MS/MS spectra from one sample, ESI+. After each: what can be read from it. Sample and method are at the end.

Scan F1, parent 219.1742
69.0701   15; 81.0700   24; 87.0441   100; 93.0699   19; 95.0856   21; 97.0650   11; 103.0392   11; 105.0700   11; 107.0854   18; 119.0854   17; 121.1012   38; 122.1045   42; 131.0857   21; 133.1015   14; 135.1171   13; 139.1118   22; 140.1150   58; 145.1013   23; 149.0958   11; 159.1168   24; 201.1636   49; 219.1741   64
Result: Ion formula C15H23O+; adduct and structure open. (p = 0.99). Retention time: 3.2 min.
Fragment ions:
- 69.0701: C5H9+
- 81.0700: C6H9+
- 93.0699: C7H9+
- 95.0856: C7H11+
- 97.0650: C6H9O+
- 105.0700: C8H9+
- 107.0854: C8H11+
- 119.0854: C9H11+
- 121.1012: C9H13+
- 131.0857: C10H11+
- 133.1015: C10H13+
- 135.1171: C10H15+
- 139.1118: C9H15O+
- 145.1013: C11H13+
- 149.0958: C10H13O+
- 159.1168: C12H15+
- 201.1636: C15H21+
- 219.1741: C15H23O+ (precursor)

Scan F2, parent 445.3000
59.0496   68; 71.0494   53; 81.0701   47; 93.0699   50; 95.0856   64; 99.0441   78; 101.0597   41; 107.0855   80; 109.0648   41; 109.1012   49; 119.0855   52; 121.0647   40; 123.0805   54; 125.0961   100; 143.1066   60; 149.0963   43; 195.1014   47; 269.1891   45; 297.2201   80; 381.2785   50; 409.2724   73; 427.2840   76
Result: Best ion formula, uncertain: C21H41N4O6+. This spectrum alone may not be enough to confirm it. (p = 0.54). Retention time: 3.2 min.
Fragment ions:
- 59.0496: C3H7O+
- 71.0494: C4H7O+
- 81.0701: C6H9+
- 93.0699: C7H9+
- 95.0856: C7H11+
- 99.0441: C5H7O2+
- 101.0597: C5H9O2+
- 107.0855: C8H11+
- 109.0648: C7H9O+
- 109.1012: C8H13+
- 119.0855: C9H11+
- 121.0647: C8H9O+
- 123.0805: C8H11O+
- 125.0961: C8H13O+
- 143.1066: C8H15O2+
- 149.0963: C10H13O+
- 195.1014: C11H15O3+
- 269.1891: C19H25O+
- 297.2201: C19H27N3+•

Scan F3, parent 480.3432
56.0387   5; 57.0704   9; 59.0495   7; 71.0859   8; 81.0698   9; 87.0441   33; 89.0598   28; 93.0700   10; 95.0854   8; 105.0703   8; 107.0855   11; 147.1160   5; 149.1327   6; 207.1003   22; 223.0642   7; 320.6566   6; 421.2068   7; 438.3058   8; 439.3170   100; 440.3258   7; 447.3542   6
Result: By mass alone: 149.1327 C11H17+, 107.0855 C8H11+, 105.0703 C8H9+, 95.0854 C7H11+, 93.0700 C7H9+, 89.0598 C4H9O2+, 87.0441 C4H7O2+, 81.0698 C6H9+, 71.0859 C5H11+, 59.0495 C3H7O+, 57.0704 C4H9+. Formula candidates: C24H51NO6P+ 0.42; C26H46N3O5+ 0.20. Retention time: 5.3 min.

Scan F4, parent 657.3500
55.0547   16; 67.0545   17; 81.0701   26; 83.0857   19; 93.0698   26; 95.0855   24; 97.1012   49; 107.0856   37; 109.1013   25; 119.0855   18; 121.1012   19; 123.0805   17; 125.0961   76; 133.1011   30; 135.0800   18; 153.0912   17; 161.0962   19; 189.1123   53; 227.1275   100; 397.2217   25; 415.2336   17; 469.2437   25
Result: C33H53O13+; most likely C33H52O13 as [M+H]+. No structure assigned. Class: Carboxylic acids and derivatives. This scan alone may not settle the call. (p = 0.85). Retention time: 3.9 min.
Fragment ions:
- 55.0547: C4H7+
- 67.0545: C5H7+
- 81.0701: C6H9+
- 83.0857: C6H11+
- 93.0698: C7H9+
- 95.0855: C7H11+
- 97.1012: C7H13+
- 107.0856: C8H11+
- 109.1013: C8H13+
- 119.0855: C9H11+
- 121.1012: C9H13+
- 123.0805: C8H11O+
- 125.0961: C8H13O+
- 133.1011: C10H13+
- 135.0800: C9H11O+
- 153.0912: C9H13O2+
- 161.0962: C11H13O+
- 189.1123: C9H17O4+
- 227.1275: C12H19O4+
- 397.2217: C21H33O7+
- 415.2336: C21H35O8+
- 469.2437: C24H37O9+

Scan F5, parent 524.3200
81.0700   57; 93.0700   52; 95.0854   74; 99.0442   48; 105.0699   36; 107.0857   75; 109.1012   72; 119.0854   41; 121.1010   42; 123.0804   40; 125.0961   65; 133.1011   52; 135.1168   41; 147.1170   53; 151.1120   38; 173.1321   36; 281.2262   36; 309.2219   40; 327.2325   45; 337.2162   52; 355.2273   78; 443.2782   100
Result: Best ion formula, uncertain: C28H46NO8+. (p = 0.90). Retention time: 3.8 min.
Fragment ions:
- 81.0700: C6H9+
- 93.0700: C7H9+
- 95.0854: C7H11+
- 99.0442: C5H7O2+
- 105.0699: C8H9+
- 107.0857: C8H11+
- 109.1012: C8H13+
- 119.0854: C9H11+
- 121.1010: C9H13+
- 123.0804: C8H11O+
- 125.0961: C8H13O+
- 133.1011: C10H13+
- 135.1168: C10H15+
- 147.1170: C11H15+
- 151.1120: C10H15O+
- 173.1321: C13H17+
- 281.2262: C21H29+
- 327.2325: C22H31O2+
- 443.2782: C27H39O5+

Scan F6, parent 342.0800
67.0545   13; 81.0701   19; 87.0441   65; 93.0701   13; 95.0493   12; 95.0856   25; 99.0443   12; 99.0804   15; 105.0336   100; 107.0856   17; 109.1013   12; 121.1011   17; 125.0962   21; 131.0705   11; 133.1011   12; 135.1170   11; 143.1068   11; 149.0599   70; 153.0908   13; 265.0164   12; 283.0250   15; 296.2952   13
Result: By mass alone: 135.1170 C10H15+, 133.1011 C10H13+, 131.0705 C6H11O3+, 121.1011 C9H13+, 109.1013 C8H13+, 107.0856 C8H11+, 95.0856 C7H11+, 93.0701 C7H9+, 87.0441 C4H7O2+, 81.0701 C6H9+, 67.0545 C5H7+. Formula candidates: C14H16NO9+ 0.23. Retention time: 4.1 min.

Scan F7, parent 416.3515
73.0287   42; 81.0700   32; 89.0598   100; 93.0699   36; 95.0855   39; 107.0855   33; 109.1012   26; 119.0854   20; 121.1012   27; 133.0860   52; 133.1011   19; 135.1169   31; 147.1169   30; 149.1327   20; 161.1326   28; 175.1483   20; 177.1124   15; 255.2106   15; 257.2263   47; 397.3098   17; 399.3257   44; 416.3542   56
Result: Best ion formula, uncertain: C27H46NO2+. (p = 0.86). Retention time: 4.0 min.
Fragment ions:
- 73.0287: C3H5O2+
- 81.0700: C6H9+
- 93.0699: C7H9+
- 95.0855: C7H11+
- 107.0855: C8H11+
- 109.1012: C8H13+
- 119.0854: C9H11+
- 121.1012: C9H13+
- 133.1011: C10H13+
- 135.1169: C10H15+
- 147.1169: C11H15+
- 149.1327: C11H17+
- 161.1326: C12H17+
- 175.1483: C13H19+
- 255.2106: C19H27+
- 257.2263: C19H29+
- 399.3257: C27H43O2+
- 416.3542: C27H46NO2+ (precursor)

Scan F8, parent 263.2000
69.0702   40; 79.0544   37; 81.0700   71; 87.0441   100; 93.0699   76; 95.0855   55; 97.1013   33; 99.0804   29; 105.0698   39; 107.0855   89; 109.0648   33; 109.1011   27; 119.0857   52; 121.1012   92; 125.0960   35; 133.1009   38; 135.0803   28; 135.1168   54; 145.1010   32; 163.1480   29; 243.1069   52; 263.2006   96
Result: A weak lead: FA 17:3;O, C17H28O3, [M+H-H2O]+. (p = 0.54). Retention time: 3.4 min.
Fragment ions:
- 69.0702: C5H9+
- 79.0544: C6H7+
- 81.0700: C6H9+
- 87.0441: C4H7O2+
- 93.0699: C7H9+
- 95.0855: C7H11+
- 97.1013: C7H13+
- 99.0804: C6H11O+
- 105.0698: C8H9+
- 107.0855: C8H11+
- 109.0648: C7H9O+
- 109.1011: C8H13+
- 119.0857: C9H11+
- 121.1012: C9H13+
- 125.0960: C8H13O+
- 133.1009: C10H13+
- 135.0803: C9H11O+
- 135.1168: C10H15+
- 145.1010: C11H13+
- 163.1480: C12H19+
- 263.2006: C17H27O2+ (precursor)

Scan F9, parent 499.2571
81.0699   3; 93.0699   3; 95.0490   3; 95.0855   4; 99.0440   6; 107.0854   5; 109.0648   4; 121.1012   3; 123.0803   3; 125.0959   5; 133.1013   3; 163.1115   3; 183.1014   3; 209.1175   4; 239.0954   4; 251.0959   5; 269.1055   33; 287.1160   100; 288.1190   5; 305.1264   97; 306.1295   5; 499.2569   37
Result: By mass alone: 107.0854 C8H11+. Formula candidates: C22H45O8P2+ 0.14. Retention time: 3.2 min.

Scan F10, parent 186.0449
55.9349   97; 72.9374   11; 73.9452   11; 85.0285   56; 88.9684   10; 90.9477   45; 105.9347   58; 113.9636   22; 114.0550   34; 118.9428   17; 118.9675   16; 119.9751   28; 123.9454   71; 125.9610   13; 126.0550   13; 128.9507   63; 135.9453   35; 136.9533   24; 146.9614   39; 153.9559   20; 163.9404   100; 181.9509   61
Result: By mass alone: 114.0550 C5H8NO2+. Retention time: 9.0 min.

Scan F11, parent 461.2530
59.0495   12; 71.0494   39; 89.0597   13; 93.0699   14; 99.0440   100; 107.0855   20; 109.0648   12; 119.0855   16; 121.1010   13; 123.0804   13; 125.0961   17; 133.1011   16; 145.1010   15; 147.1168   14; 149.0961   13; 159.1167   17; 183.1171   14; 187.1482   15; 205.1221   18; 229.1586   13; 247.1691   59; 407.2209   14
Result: C26H37O7+; most likely C26H36O7 as [M+H]+. No structure assigned. (p = 0.75). Retention time: 2.8 min.
Fragment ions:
- 59.0495: C3H7O+
- 71.0494: C4H7O+
- 93.0699: C7H9+
- 99.0440: C5H7O2+
- 107.0855: C8H11+
- 109.0648: C7H9O+
- 119.0855: C9H11+
- 121.1010: C9H13+
- 123.0804: C8H11O+
- 125.0961: C8H13O+
- 133.1011: C10H13+
- 145.1010: C11H13+
- 147.1168: C11H15+
- 149.0961: C10H13O+
- 159.1167: C12H15+
- 183.1171: C14H15+
- 187.1482: C14H19+
- 205.1221: C13H17O2+
- 229.1586: C16H21O+
- 247.1691: C16H23O2+
- 407.2209: C26H31O4+

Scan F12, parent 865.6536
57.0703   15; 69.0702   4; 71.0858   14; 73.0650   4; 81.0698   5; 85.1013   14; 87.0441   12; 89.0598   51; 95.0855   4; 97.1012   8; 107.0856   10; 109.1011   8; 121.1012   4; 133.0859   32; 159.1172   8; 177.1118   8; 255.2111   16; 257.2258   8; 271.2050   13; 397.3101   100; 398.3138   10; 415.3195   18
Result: Best ion formula, uncertain: C42H93N2O15+. Another ion of the same compound would help confirm this. (p = 0.84). Retention time: 4.5 min.
Fragment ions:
- 57.0703: C4H9+
- 69.0702: C5H9+
- 71.0858: C5H11+
- 73.0650: C4H9O+
- 81.0698: C6H9+
- 85.1013: C6H13+
- 87.0441: C4H7O2+
- 89.0598: C4H9O2+
- 95.0855: C7H11+
- 97.1012: C7H13+
- 107.0856: C8H11+
- 109.1011: C8H13+
- 121.1012: C9H13+
- 133.0859: C6H13O3+
- 159.1172: C12H15+
- 177.1118: C8H17O4+
- 255.2111: C19H27+
- 257.2258: C19H29+
- 271.2050: C19H27O+
- 397.3101: C27H41O2+
- 415.3195: C27H43O3+

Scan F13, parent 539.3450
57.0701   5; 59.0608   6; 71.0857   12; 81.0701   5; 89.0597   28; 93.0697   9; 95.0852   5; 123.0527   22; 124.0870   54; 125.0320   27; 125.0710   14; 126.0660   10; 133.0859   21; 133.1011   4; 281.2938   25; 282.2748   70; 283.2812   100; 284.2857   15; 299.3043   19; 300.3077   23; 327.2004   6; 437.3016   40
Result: By mass alone: 93.0697 C7H9+, 89.0597 C4H9O2+, 71.0857 C5H11+, 59.0608 C2H7N2+. Retention time: 5.3 min.

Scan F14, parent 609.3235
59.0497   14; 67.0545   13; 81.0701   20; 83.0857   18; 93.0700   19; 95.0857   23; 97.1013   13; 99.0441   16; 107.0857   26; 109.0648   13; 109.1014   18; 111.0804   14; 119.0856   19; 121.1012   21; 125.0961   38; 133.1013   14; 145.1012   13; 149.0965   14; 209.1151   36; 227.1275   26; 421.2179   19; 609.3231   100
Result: C30H50NaO11+; most likely C30H50O11 as [M+Na]+. No structure assigned. Class: Glycerolipids. Another ion of the same compound would help confirm this. (p = 0.89). Retention time: 4.0 min.
Fragment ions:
- 59.0497: C3H7O+
- 67.0545: C5H7+
- 81.0701: C6H9+
- 83.0857: C6H11+
- 93.0700: C7H9+
- 95.0857: C7H11+
- 97.1013: C7H13+
- 99.0441: C5H7O2+
- 107.0857: C8H11+
- 109.0648: C7H9O+
- 109.1014: C8H13+
- 111.0804: C7H11O+
- 119.0856: C9H11+
- 121.1012: C9H13+
- 125.0961: C8H13O+
- 133.1013: C10H13+
- 145.1012: C11H13+
- 149.0965: C10H13O+
- 209.1151: C10H18NaO3+
- 227.1275: C12H19O4+
- 421.2179: C21H34NaO7+
- 609.3231: C30H50NaO11+ (precursor)

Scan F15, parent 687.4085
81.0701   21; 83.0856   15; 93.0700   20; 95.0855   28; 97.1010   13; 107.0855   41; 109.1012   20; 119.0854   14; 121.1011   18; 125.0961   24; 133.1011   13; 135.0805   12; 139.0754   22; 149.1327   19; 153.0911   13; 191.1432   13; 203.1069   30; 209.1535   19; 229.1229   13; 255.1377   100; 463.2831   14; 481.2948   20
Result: By mass alone: 149.1327 C11H17+, 133.1011 C10H13+, 121.1011 C9H13+, 119.0854 C9H11+, 109.1012 C8H13+, 107.0855 C8H11+, 97.1010 C7H13+, 95.0855 C7H11+, 93.0700 C7H9+, 83.0856 C6H11+, 81.0701 C6H9+. Formula candidates: C39H59O10+ 0.18; C32H64O13P+ 0.09. Retention time: 4.3 min.

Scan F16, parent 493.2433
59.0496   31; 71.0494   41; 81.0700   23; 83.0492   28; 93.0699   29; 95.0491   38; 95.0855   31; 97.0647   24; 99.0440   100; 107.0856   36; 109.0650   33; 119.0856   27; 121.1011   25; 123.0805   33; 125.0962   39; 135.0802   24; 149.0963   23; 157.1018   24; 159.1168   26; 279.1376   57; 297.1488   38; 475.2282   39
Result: By mass alone: 159.1168 C12H15+, 157.1018 C12H13+, 121.1011 C9H13+, 119.0856 C9H11+, 107.0856 C8H11+, 95.0855 C7H11+, 93.0699 C7H9+, 81.0700 C6H9+, 71.0494 C4H7O+, 59.0496 C3H7O+. Retention time: 2.5 min.

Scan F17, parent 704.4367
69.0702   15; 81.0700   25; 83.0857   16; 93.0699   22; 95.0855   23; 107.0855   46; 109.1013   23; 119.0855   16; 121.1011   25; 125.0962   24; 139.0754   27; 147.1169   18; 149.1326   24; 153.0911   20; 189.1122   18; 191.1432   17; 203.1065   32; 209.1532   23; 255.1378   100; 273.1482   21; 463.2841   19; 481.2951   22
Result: By mass alone: 149.1326 C11H17+, 147.1169 C11H15+, 121.1011 C9H13+, 119.0855 C9H11+, 109.1013 C8H13+, 107.0855 C8H11+, 95.0855 C7H11+, 93.0699 C7H9+, 83.0857 C6H11+, 81.0700 C6H9+, 69.0702 C5H9+. Formula candidates: C39H62NO10+ 0.23. Retention time: 4.3 min.

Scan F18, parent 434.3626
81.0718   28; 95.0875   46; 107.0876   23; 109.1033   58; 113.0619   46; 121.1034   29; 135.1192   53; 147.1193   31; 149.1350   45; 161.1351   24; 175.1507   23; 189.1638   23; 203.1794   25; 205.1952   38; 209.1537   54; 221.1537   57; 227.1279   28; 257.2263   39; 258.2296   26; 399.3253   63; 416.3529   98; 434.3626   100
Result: Ion formula C27H48NO3+; adduct and structure open. This scan alone may not settle the call. Much of the strong signal is not assigned to this ion. Retention time: 3.4 min.

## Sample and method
Source given for the study: environmental samples
Mass spectrometer: Q Exactive
Study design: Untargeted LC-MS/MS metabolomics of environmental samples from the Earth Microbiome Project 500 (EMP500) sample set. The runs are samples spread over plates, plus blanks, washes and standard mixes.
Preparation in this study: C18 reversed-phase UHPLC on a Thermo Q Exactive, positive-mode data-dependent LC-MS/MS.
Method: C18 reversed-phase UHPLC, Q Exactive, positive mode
Project: EMP 500 Metabolomics
